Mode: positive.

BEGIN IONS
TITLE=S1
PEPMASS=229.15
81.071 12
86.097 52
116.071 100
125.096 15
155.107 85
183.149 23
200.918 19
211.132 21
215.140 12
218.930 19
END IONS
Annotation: Low-mass fragments fit 86.097 C5H12N+. Often a marker: 86.097 (leucine or isoleucine immonium); isomers are possible. Retention 1.3 min.

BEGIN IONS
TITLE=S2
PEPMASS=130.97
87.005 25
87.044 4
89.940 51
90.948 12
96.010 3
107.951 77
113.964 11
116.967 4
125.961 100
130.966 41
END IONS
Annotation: Likely inorganic or metal-containing ion. Retention 1.3 min.

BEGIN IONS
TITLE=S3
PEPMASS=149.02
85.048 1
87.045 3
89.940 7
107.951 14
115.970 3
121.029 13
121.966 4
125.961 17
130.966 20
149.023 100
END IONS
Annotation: Likely inorganic or metal-containing ion. Retention 1.4 min.

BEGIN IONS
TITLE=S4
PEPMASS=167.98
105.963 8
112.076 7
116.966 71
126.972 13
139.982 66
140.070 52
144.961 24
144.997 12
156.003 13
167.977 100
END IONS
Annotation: Likely inorganic or metal-containing ion. Retention 1.4 min.

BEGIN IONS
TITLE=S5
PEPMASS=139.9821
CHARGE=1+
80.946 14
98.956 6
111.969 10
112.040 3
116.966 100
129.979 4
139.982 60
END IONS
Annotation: Likely inorganic or metal-containing ion. Retention 1.4 min.

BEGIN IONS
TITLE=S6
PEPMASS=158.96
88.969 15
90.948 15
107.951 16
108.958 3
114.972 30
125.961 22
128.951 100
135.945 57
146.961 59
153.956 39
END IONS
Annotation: Likely inorganic or metal-containing ion. Retention 1.4 min.

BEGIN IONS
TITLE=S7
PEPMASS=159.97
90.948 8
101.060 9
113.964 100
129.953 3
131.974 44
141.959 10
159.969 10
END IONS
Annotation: Likely inorganic or metal-containing ion. Retention 1.4 min.

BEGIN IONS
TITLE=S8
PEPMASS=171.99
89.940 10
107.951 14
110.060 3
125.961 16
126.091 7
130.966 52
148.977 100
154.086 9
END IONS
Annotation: Likely inorganic or metal-containing ion. Retention 1.4 min.

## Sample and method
Sample origin: Homo sapiens
Acquired on: Q Exactive
Material: feces
Method: Q Exactive
Title: AMG SeedGrant
